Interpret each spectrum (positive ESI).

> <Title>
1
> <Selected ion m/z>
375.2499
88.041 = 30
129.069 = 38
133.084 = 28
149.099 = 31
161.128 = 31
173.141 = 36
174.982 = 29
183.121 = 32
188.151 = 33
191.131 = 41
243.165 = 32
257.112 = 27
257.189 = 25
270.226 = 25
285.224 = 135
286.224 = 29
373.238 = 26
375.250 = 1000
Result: Formula: undetermined. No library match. It comes off at 9.1 min.

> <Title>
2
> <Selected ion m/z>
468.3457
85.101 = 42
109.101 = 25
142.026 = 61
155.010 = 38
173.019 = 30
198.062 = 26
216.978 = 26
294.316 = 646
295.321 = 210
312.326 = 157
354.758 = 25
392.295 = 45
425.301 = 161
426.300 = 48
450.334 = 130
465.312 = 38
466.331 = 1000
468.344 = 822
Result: Ion formula C23H51NO6P+; adduct and structure open. It comes off at 9.1 min.

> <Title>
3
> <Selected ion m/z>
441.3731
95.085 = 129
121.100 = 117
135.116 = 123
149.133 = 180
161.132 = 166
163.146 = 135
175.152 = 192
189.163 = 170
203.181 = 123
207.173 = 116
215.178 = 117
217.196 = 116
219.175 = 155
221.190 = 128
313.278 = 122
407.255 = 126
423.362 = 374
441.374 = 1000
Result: Ion formula C30H49O2+; adduct and structure open. It comes off at 9.1 min.

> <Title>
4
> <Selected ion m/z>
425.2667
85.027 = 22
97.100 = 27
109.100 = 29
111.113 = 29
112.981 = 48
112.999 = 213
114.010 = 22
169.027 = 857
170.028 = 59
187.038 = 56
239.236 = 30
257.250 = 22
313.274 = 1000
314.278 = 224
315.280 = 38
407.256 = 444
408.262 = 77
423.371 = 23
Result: [M+H]+ of C20H41O7P; a weak lead is CCCCCCCCCCCCCCCC(=O)OCC(O)COP(=O)(O)OC or something close to it. Likely class: Glycerophospholipids. This scan alone may not settle the call. (p = 0.62). It comes off at 9.1 min.
Peak formulas, by exact mass: 407.256: C20H40O6P+ loss of H2O; 313.274: C19H37O3+; 187.038: C4H12O6P+; 169.027: C4H10O5P+; 112.999: CH6O4P+
Chance of each structure for C20H41O7P [M+H]+: 0.62 CCCCCCCCCCCCCCCC(=O)OCC(O)COP(=O)(O)OC; 0.03 CCCCCCCCCCCCCCCC(=O)OC(CO)COP(=O)(O)OC (in silico); 0.35 other

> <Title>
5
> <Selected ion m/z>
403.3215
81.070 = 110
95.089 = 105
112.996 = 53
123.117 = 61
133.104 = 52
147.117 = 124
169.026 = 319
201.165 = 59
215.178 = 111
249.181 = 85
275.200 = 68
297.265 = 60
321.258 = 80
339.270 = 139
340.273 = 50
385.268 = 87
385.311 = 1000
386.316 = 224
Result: Best ion formula, uncertain: C26H43O3+. This scan alone may not settle the call. (p = 0.89). It comes off at 9.1 min.
Peak formulas, by exact mass: 385.311: C26H41O2+ loss of H2O; 339.270: C24H35O+ loss of C2H8O2; 321.258: C24H33+ loss of C2H10O3; 275.200: C18H27O2+; 201.165: C15H21+; 147.117: C11H15+; 123.117: C9H15+; 81.070: C6H9+

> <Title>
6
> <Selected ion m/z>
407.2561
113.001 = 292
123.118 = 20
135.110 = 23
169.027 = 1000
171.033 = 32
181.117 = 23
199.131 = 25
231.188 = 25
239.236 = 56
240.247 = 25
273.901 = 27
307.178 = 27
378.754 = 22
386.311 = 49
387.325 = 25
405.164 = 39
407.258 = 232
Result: Best ion formula, uncertain: C20H40O6P+. This ion alone may not settle the call. (p = 0.52). It comes off at 9.2 min.
Peak formulas, by exact mass: 407.258: precursor; 169.027: C4H10O5P+; 113.001: CH6O4P+

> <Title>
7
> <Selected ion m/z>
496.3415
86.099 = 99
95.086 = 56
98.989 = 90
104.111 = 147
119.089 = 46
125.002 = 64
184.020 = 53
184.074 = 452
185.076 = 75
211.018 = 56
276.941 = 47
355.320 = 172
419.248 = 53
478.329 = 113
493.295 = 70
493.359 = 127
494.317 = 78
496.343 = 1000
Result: Ion formula C24H51NO7P+; adduct and structure open. It comes off at 9.4 min.

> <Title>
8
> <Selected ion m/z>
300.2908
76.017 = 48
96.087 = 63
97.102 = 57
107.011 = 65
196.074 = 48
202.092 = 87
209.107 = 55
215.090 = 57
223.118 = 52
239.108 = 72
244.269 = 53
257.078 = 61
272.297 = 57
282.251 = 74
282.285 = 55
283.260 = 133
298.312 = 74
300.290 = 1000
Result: Ion formula C18H38NO2+; adduct and structure open. It comes off at 9.4 min.

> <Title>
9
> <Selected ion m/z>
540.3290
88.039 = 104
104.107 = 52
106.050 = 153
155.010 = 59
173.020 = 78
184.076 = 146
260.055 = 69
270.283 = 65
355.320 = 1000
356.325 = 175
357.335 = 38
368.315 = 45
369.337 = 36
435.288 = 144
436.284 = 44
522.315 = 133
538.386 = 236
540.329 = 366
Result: Ion formula C25H51NO9P+; adduct and structure open. This scan alone may not settle the call. It comes off at 9.4 min.

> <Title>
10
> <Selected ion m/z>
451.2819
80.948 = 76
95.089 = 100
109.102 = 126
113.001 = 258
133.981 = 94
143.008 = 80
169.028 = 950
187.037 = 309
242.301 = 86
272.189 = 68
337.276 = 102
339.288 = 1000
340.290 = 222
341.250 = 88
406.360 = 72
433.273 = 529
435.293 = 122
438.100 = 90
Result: Best ion formula, uncertain: C22H44O7P+. (p = 0.61). It comes off at 9.5 min.
Peak formulas, by exact mass: 433.273: C22H42O6P+ loss of H2O; 337.276: C21H37O3+; 187.037: C4H12O6P+; 169.028: C4H10O5P+; 109.102: C8H13+
Chance of each structure for C22H43O7P [M+H]+: 0.30 CCCCCCCCC=CCCCCCCCC(=O)OCC(O)COP(=O)(O)OC; 0.09 CCCCCCCCC=CCCCCCCCC(=O)OC(CO)COP(=O)(O)OC; 0.04 CCCCCCCCC=CCCCCCCCC(=O)OCC(O)COCP(=O)(O)O; 0.57 other

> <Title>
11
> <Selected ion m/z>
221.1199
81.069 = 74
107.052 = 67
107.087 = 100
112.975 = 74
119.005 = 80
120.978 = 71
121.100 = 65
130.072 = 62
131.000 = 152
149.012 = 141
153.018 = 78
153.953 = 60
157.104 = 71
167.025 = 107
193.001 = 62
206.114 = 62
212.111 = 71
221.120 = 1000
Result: Mass differences fit CH2O2 + H2O to 157.104. Formula: undetermined. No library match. It comes off at 9.5 min.

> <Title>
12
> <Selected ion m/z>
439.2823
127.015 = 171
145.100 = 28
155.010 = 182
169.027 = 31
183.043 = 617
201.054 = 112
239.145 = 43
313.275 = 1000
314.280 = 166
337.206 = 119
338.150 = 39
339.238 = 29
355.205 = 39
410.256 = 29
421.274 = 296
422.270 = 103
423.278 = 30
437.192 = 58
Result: [M+H]+ of C21H43O7P; a weak lead is CCCCCCCCCCCCCCCC(=O)OCC(O)COP(=O)(O)OCC or something close to it. Likely class: Glycerophospholipids. (p = 0.52). It comes off at 9.5 min.
Peak formulas, by exact mass: 421.274: C21H42O6P+ loss of H2O; 313.275: C19H37O3+; 201.054: C5H14O6P+; 183.043: C5H12O5P+
Chance of each structure for C21H43O7P [M+H]+: 0.41 CCCCCCCCCCCCCCCC(=O)OCC(O)COP(=O)(O)OCC; 0.09 CCCCCCCCCCCCCCCC(=O)OCC(O)COP(=O)(OC)OC; 0.50 other

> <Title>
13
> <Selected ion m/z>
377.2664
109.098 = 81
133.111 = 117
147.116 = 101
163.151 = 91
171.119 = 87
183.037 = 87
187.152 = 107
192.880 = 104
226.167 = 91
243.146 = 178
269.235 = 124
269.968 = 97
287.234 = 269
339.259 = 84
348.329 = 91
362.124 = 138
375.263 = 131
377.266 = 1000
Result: Ion formula C21H38NaO4+; adduct and structure open. This ion alone may not settle the call. It comes off at 9.5 min.

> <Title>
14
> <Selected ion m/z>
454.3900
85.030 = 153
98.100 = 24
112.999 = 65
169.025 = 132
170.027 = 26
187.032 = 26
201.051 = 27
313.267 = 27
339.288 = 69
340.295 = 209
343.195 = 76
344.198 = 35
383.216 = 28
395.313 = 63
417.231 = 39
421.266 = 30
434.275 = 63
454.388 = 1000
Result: Ion formula C27H52NO4+; adduct and structure open. This scan alone may not settle the call. It comes off at 9.5 min.

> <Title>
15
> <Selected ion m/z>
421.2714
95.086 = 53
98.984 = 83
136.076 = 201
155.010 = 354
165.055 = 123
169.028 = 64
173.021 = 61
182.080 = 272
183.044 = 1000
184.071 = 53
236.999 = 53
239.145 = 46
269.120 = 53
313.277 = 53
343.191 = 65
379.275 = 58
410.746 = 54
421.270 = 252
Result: Ion formula C21H42O6P+; adduct and structure open. This ion alone may not settle the call. It comes off at 9.5 min.

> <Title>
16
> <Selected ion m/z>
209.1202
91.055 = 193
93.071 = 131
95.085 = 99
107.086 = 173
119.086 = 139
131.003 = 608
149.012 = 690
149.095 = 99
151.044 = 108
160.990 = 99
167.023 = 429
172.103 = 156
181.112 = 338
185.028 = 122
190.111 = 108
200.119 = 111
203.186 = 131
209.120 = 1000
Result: Formula: undetermined. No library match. It comes off at 9.6 min.

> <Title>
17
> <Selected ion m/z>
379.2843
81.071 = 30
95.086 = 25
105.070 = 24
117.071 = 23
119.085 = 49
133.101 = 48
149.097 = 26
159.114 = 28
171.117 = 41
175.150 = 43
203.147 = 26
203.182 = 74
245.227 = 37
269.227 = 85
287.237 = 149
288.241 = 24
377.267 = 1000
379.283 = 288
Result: Ion formula C23H39O4+; adduct and structure open. It comes off at 9.6 min.

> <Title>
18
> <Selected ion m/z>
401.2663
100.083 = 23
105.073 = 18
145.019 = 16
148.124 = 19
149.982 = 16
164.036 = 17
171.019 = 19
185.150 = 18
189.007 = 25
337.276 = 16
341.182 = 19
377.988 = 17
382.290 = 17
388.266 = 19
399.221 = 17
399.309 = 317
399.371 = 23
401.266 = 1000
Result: Ion formula C23H38NaO4+; adduct and structure open. This ion alone may not settle the call. It comes off at 9.6 min.

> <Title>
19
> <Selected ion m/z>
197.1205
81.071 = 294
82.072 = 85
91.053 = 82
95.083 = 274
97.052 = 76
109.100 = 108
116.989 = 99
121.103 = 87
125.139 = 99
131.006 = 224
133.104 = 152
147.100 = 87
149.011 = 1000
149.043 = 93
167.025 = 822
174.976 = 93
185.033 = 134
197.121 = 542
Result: Mass differences fit CH2O2 + H2O to 133.104. Formula: undetermined. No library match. It comes off at 9.6 min.

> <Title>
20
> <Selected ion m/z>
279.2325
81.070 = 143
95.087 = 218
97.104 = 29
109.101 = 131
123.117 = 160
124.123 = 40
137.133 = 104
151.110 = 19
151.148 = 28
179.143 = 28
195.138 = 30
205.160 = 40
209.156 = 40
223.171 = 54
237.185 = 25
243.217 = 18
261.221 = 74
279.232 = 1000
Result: Probably FA 18:3, C18H30O2, as [M+H]+. (p = 0.79). It comes off at 9.7 min.
Peak formulas, by exact mass: 279.232: precursor; 261.221: C18H29O+ loss of H2O; 237.185: C15H25O2+ loss of C3H6; 223.171: C14H23O2+ loss of C4H8; 205.160: C14H21O+ loss of C4H10O; 195.138: C12H19O2+ loss of C6H12; 151.148: C11H19+; 137.133: C10H17+; 123.117: C9H15+; 109.101: C8H13+; 95.087: C7H11+; 81.070: C6H9+

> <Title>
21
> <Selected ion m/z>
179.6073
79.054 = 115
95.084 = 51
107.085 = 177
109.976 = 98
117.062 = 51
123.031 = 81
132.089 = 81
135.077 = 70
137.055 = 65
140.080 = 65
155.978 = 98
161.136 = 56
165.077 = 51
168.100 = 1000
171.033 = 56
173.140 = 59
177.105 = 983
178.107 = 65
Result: Formula: undetermined. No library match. It comes off at 9.7 min.

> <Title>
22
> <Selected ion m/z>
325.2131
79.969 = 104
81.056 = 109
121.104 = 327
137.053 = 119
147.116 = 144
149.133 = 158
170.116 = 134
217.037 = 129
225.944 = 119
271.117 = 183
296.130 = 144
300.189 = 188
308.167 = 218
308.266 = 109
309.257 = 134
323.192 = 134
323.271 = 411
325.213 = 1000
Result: Ion formula C20H30NaO2+; adduct and structure open. This ion alone may not settle the call. Some main peaks are unassigned, so the spectrum may be mixed. It comes off at 9.7 min.

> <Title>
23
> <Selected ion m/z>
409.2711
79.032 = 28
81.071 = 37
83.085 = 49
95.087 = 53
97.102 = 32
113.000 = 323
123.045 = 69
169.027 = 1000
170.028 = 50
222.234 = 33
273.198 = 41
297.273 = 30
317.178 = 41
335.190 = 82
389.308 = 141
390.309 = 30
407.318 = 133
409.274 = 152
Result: Fragments with one fitting formula: 123.045 C7H7O2+. Candidate ion formulas, none certain: C20H42O6P+ (48% of fragment height). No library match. It comes off at 9.7 min.

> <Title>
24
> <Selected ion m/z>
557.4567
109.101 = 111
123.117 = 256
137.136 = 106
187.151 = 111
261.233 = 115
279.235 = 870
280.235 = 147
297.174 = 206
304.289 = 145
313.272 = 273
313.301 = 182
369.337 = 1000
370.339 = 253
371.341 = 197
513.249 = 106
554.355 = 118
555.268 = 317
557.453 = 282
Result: Best ion formula, uncertain: C36H61O4+. It comes off at 9.7 min.

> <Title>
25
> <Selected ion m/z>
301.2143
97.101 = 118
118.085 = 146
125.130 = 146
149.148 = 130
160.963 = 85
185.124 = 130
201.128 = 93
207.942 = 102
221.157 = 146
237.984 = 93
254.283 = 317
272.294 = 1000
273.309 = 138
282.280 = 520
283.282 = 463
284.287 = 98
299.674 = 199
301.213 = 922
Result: Ion formula C18H30NaO2+; adduct and structure open. This ion alone may not settle the call. It comes off at 9.7 min.

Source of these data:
Sample origin: Mus musculus
MS platform: Bruker impact HD (Q-TOF)
Preparation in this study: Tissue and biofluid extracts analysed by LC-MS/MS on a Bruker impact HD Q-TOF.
This injection: treatment: saline (vehicle control); material: colon; time: embryonic day 17.5
Title: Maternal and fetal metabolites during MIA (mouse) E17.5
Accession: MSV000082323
